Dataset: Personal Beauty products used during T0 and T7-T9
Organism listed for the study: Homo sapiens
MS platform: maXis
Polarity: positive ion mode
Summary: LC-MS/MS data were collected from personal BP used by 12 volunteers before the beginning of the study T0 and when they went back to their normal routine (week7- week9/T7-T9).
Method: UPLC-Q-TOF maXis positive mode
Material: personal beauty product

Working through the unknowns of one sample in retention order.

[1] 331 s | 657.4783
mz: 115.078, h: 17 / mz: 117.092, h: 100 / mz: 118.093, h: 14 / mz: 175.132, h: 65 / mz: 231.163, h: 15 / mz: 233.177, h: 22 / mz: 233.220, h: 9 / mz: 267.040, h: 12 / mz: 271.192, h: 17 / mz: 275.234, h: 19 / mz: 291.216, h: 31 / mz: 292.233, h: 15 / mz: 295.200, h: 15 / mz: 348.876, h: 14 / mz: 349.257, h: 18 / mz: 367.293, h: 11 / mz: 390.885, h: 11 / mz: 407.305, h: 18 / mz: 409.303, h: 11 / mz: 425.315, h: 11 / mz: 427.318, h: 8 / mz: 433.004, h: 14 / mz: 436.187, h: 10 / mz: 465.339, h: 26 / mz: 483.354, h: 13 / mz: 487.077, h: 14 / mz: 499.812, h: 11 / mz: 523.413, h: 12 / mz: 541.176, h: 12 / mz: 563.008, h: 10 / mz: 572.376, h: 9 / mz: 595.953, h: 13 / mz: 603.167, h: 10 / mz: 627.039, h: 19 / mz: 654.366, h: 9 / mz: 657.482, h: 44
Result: Fragments: 465.339 C24H49O8+, 291.216 C15H31O5+, 175.132 C9H19O3+, 117.092 C6H13O2+. Tentatively PPG (11), CC(O)COC(C)COC(C)COC(C)COC(C)COC(C)COC(C)COC(C)COC(C)COC(C)COC(C)CO or a related isomer (C33H68O12, [M+H]+).

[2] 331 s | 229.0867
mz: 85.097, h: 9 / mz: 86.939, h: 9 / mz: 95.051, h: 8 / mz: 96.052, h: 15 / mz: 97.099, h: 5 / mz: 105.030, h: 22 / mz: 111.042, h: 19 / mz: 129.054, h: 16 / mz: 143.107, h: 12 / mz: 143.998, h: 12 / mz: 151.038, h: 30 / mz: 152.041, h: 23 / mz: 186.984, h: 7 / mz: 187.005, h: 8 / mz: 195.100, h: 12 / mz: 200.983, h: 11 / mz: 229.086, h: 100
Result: Main product ions: 151.038 C8H7O3+, 129.054 C6H9O3+. Likely formula C14H12O3 ([M+H]+, ion C14H13O3+).

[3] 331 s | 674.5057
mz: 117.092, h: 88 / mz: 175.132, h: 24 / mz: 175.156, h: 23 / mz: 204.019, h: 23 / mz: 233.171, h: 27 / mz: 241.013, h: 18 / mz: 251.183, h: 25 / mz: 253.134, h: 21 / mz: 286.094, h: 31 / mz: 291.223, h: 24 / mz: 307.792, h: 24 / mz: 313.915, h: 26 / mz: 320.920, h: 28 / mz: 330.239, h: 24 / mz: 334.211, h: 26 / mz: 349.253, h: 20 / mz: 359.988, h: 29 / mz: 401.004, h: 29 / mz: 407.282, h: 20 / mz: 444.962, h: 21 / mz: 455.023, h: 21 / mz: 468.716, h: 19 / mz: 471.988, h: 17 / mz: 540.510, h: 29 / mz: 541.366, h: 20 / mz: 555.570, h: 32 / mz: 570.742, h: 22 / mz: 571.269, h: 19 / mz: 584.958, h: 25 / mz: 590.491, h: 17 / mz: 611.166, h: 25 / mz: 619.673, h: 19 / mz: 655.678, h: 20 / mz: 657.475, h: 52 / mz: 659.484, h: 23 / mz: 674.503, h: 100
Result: Mass differences fit NH3 to 657.475. Low-mass fragments fit 117.092 C6H13O2+.

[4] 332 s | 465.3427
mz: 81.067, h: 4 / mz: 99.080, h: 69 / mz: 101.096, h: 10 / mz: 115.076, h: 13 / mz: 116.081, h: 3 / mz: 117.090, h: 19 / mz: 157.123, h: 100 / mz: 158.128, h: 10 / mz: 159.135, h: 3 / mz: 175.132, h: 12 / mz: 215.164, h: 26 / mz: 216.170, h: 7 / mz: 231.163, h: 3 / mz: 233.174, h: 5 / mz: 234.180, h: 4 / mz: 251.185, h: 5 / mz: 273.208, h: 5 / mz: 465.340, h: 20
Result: Likely formula C24H48O8 ([M+H]+, ion C24H49O8+). Confidence 0.89.
Ranked candidates for C24H48O8 [M+H]+: C=CCOCC(C)OCC(C)OCC(C)OCC(C)OCC(C)OCC(C)OCC(C)O (in silico) 16% | CCC(C)(C)C(=O)OCC(C)OCC(C)OCC(C)OCC(C)OCC(C)OCC(C)O 3% | none of these 81%

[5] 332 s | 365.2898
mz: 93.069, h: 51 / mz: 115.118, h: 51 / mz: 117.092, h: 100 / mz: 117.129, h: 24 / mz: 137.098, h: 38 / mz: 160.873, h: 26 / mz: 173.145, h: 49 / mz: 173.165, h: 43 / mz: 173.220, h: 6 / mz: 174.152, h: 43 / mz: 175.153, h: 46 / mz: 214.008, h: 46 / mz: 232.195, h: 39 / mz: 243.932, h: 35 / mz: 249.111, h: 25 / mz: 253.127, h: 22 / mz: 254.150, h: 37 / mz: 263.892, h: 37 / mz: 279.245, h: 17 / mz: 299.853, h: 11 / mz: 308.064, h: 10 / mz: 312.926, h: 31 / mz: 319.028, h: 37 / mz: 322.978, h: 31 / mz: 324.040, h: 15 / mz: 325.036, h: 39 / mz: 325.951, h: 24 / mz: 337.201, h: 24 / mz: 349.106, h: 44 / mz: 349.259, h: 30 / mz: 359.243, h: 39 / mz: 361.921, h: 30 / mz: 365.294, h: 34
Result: Tentative composition C19H41O6+. This scan alone may not settle the call. Much of the strong signal is not assigned to this ion.

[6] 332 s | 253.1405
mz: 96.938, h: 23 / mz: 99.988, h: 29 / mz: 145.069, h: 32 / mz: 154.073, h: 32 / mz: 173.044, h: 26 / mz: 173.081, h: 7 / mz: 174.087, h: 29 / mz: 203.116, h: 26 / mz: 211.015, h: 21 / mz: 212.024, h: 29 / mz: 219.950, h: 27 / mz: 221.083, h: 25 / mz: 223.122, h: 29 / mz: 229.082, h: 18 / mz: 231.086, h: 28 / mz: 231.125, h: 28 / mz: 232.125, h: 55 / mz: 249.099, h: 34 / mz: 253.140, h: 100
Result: Tentative composition C12H22NaO4+. This ion alone may not settle the call. Much of the strong signal is not assigned to this ion.

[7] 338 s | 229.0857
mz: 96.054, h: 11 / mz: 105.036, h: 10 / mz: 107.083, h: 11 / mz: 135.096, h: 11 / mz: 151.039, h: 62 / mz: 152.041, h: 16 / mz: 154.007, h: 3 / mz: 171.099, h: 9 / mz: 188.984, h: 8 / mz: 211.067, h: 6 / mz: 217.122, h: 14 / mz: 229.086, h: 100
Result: Mass differences fit C6H6 to 151.039. Tentatively oxybenzone, COc1ccc(C(=O)c2ccccc2)c(O)c1 or a related isomer (C14H12O3, [M+H]+).

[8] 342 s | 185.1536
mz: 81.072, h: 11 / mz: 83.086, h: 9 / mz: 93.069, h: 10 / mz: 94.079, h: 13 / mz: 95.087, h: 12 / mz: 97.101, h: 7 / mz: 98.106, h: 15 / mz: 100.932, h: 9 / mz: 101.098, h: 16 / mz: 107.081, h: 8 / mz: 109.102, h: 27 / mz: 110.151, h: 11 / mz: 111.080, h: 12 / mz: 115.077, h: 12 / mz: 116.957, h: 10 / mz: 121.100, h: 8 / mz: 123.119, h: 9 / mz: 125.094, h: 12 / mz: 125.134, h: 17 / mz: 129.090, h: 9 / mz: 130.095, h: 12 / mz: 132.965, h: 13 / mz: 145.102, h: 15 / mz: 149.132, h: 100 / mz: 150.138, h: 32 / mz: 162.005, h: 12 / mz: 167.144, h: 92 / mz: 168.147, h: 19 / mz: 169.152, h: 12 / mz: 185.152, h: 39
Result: Mass differences fit 2 H2O to 149.132. Main product ions: 167.144 C11H19O+, 149.132 C11H17+, 109.102 C8H13+, 95.087 C7H11+. Tentatively gamma-Undecalactone, CCCCCCCC1CCC(=O)O1 or a related isomer (C11H20O2, [M+H]+). Class: Lactones. Confidence 0.65.
Ranked candidates for C11H20O2 [M+H]+: gamma-Undecalactone, CCCCCCCC1CCC(=O)O1 19% | delta-Undecalactone, CCCCCCC1CCCC(=O)O1 11% | 7-pentyloxepan-2-one, CCCCCC1CCCCC(=O)O1 8% | 9-Methyldecano-4-lactone, CC(C)CCCCC1CCC(=O)O1 7% | 5-methyl-6-pentyloxan-2-one, CCCCCC1OC(=O)CCC1C 6% | none of these 49%

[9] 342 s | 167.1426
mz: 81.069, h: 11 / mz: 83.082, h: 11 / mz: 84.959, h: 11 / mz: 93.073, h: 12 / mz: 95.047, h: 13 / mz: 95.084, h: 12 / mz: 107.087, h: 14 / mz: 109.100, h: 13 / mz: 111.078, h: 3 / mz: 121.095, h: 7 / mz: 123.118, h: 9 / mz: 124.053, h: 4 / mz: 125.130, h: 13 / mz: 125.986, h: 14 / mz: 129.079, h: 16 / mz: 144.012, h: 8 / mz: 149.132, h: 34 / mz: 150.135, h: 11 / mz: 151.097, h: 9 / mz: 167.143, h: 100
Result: Mass differences fit H2O to 149.132. Fragment formulas: 149.132 C11H17+, 109.100 C8H13+. Tentative composition C11H19O+.

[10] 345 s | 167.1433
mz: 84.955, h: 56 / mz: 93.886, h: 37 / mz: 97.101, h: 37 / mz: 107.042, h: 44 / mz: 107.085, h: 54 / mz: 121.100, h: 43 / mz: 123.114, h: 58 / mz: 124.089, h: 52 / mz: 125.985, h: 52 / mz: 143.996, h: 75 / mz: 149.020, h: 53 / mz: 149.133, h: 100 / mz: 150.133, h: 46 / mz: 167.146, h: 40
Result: Mass differences fit H2O to 149.133. Main product ions: 149.133 C11H17+, 121.100 C9H13+, 107.085 C8H11+, 97.101 C7H13+. Likely formula C11H18O ([M+H]+, ion C11H19O+). Much of the strong signal is not assigned to this ion.

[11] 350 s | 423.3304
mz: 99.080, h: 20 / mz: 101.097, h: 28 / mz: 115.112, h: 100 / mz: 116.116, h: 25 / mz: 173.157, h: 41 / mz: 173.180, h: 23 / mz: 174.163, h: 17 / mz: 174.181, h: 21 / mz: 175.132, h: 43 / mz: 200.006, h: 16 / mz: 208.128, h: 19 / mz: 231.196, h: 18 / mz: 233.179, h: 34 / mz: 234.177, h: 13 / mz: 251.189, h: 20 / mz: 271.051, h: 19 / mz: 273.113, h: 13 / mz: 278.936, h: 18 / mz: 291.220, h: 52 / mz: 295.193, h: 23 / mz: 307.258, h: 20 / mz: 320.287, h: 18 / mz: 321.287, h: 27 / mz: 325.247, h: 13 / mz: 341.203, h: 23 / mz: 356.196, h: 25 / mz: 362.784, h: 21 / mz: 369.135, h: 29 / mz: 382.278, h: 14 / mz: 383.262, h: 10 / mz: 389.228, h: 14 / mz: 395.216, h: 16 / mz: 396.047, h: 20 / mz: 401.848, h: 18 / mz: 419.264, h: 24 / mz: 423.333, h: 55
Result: Composition C22H47O7+; not identified further. This scan alone may not settle the call. Much of the strong signal is not assigned to this ion.

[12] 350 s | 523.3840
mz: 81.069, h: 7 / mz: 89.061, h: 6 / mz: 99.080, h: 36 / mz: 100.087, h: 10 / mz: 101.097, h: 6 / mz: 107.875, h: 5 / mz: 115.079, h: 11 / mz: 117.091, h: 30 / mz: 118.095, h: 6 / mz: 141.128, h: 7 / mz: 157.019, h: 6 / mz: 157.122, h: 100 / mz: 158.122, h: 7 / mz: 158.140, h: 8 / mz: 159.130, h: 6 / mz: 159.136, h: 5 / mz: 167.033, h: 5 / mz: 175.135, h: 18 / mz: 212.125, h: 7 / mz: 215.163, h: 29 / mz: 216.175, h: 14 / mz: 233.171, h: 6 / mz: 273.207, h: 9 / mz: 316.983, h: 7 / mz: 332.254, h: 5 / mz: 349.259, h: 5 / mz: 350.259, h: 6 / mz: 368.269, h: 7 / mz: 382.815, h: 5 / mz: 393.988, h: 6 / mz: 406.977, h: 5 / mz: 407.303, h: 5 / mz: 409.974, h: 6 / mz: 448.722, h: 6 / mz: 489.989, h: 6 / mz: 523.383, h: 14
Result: Fragment formulas: 273.207 C15H29O4+, 215.163 C12H23O3+, 157.122 C9H17O2+, 141.128 C9H17O+, 117.091 C6H13O2+, 99.080 C6H11O+. Likely formula C27H54O9 ([M+H]+, ion C27H55O9+). Confidence 0.90.
Ranked candidates for C27H54O9 [M+H]+: C=CCOCC(C)OCC(C)OCC(C)OCC(C)OCC(C)OCC(C)OCC(C)OCC(C)O (in silico) 14% | C=CCOC(C)COC(C)COC(C)COC(C)COC(C)COC(C)COC(C)COC(C)CO (in silico) 4% | none of these 82%

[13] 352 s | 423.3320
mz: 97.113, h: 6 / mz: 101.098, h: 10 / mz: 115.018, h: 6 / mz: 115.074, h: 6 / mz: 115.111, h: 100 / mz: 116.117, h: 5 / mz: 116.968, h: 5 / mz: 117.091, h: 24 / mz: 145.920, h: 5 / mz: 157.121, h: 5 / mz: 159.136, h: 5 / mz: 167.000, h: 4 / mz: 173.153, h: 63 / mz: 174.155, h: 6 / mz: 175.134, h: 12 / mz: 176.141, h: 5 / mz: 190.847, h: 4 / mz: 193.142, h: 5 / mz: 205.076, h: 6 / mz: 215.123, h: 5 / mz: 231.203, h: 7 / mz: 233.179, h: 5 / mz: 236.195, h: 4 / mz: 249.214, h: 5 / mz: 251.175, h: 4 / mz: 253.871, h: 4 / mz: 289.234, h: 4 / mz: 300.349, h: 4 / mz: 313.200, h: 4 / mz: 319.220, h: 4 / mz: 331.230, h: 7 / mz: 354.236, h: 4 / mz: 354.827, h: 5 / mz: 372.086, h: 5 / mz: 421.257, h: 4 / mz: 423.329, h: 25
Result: Fragments: 173.153 C10H21O2+, 117.091 C6H13O2+, 115.111 C7H15O+. Likely formula C22H46O7 ([M+H]+, ion C22H47O7+). Confidence 0.83.
Ranked candidates for C22H46O7 [M+H]+: CCCCOCC(C)OCC(C)OCC(C)OCC(C)OCC(C)OCC(C)O 20% | CC(C)COC(C)COC(C)COC(C)COC(C)COC(C)COC(C)CO 18% | CCCCOC(C)COC(C)COC(C)COC(C)COC(C)COC(C)CO 11% | none of these 51%

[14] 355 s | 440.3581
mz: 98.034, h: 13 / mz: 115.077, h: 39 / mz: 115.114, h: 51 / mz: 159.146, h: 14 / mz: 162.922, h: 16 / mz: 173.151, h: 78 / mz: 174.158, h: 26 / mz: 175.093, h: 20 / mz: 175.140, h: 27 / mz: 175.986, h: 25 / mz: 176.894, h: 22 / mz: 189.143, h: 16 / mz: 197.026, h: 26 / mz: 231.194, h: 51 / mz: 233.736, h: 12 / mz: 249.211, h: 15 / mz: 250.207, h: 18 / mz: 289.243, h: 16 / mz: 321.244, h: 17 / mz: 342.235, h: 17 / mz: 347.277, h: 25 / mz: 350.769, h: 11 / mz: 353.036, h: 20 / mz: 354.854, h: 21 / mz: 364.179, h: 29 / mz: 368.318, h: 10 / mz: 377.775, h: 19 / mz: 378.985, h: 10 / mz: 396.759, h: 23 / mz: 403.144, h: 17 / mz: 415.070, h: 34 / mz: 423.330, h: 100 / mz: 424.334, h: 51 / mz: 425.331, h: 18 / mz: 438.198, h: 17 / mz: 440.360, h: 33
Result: Mass differences fit NH3 to 423.330. Tentative composition C22H50NO7+. This ion alone may not settle the call. Much of the strong signal is not assigned to this ion.

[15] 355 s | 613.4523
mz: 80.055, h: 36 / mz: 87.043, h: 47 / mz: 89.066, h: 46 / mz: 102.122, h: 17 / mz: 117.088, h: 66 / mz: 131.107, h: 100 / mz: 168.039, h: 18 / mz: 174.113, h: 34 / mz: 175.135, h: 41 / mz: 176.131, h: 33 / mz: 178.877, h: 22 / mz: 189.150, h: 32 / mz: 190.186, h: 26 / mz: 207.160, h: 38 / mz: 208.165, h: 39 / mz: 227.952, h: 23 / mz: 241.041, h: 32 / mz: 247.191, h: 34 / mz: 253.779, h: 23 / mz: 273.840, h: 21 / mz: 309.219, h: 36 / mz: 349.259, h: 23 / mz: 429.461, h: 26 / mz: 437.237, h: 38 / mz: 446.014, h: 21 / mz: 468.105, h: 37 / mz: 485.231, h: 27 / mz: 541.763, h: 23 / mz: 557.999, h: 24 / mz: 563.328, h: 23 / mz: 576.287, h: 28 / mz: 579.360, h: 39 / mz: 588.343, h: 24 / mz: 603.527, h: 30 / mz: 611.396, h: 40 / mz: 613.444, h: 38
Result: Low-mass fragments fit 168.039 C6H6N3O3+, 87.043 C4H7O2+.

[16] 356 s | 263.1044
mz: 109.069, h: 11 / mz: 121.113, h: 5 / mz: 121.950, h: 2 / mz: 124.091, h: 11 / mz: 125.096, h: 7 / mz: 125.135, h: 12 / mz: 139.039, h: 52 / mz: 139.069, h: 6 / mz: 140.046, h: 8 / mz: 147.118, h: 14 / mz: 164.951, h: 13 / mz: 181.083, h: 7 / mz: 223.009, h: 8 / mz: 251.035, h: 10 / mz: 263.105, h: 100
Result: Composition C16H16NaO2+; not identified further. This ion alone may not settle the call.
